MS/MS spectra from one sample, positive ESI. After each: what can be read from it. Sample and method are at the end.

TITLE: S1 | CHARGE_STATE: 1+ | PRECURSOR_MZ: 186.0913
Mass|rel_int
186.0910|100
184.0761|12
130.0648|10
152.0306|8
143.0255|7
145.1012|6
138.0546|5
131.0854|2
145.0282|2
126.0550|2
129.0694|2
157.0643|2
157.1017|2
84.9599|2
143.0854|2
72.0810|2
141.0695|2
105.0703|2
Mass differences fit HNCO to 143.0854, CH3NO to 141.0695. By mass alone: 143.0854 C11H11+, 141.0695 C11H9+, 131.0854 C10H11+, 130.0648 C9H8N+, 129.0694 C10H9+. Commonly read as 130.0648 (indole methylene), though other structures fit. RT 3.0 min.

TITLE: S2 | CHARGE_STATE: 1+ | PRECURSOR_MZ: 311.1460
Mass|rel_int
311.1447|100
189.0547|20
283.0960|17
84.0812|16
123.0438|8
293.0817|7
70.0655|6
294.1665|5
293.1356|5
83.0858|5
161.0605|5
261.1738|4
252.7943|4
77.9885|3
Likely metal adduct ion. RT 3.0 min.

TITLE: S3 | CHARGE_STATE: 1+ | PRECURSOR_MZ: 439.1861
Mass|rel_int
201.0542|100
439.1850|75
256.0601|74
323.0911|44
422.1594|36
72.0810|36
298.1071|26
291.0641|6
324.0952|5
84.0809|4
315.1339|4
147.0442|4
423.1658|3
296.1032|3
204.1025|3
Mass differences fit NH3 to 422.1594. C24H27N2O6+; most likely C24H26N2O6 as [M+H]+. No structure assigned. RT 3.0 min.

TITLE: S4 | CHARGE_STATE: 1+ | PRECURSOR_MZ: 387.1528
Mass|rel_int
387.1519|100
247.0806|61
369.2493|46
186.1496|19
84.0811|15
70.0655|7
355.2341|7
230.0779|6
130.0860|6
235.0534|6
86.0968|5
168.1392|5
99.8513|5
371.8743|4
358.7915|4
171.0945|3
By mass alone: 130.0860 C6H12NO2+, 86.0968 C5H12N+, 84.0811 C5H10N+, 70.0655 C4H8N+. Commonly read as 84.0811 (lysine or pipecolate immonium), though other structures fit. RT 2.9 min.

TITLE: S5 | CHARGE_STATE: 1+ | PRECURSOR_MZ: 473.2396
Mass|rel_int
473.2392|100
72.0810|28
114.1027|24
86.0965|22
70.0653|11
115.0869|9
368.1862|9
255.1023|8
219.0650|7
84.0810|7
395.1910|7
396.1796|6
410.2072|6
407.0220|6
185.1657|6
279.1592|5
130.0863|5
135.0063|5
By mass alone: 115.0869 C5H11N2O+, 114.1027 C5H12N3+, 86.0965 C5H12N+, 72.0810 C4H10N+, 70.0653 C4H8N+. Commonly read as 86.0965 (leucine or isoleucine immonium), 70.0653 (proline immonium), though other structures fit. RT 2.9 min.

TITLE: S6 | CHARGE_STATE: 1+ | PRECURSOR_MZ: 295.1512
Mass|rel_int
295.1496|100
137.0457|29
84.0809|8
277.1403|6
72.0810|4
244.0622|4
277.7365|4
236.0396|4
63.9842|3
Mass differences fit H2O to 277.1403. By mass alone: 137.0457 C5H5N4O+, 84.0809 C5H10N+, 72.0810 C4H10N+. Commonly read as 84.0809 (lysine or pipecolate immonium), though other structures fit. Ranked ion formulas (unconfirmed): C12H19N6O3+ (score 0.66, explains 63%). If right, neutral C12H18N6O3, [M+H]+. RT 3.0 min.

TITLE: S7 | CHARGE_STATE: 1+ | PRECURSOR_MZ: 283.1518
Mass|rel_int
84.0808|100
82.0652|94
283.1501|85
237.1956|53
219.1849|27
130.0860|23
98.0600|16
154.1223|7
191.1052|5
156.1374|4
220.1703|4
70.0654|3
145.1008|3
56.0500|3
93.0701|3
By mass alone: 154.1223 C9H16NO+, 130.0860 C6H12NO2+, 98.0600 C5H8NO+, 84.0808 C5H10N+, 82.0652 C5H8N+. Commonly read as 84.0808 (lysine or pipecolate immonium), though other structures fit. RT 2.9 min.

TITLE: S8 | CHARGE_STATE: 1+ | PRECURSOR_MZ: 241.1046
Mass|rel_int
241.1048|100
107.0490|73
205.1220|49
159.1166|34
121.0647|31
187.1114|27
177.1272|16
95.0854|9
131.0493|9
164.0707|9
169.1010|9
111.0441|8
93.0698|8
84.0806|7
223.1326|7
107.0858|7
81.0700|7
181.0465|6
By mass alone: 169.1010 C13H13+, 95.0854 C7H11+, 84.0806 C5H10N+, 81.0700 C6H9+. RT 3.0 min.

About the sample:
Organism or sample type: Mus musculus
Acquired on: Q Exactive
Study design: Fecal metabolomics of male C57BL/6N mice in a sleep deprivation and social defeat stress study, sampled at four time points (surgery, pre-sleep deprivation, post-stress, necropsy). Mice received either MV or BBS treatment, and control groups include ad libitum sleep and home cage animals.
This injection: method: C18 reverse phase, positive mode, Q Exactive; strain: C57BL/6N; sleep: ad libitum; latitude and longitude as deposited: 42.06 N, 87.67 W; extract: methanol-water (1:1); time: necropsy; material: stool; treatment: BBS (control)
Project: ONR Primary - Stool
Repository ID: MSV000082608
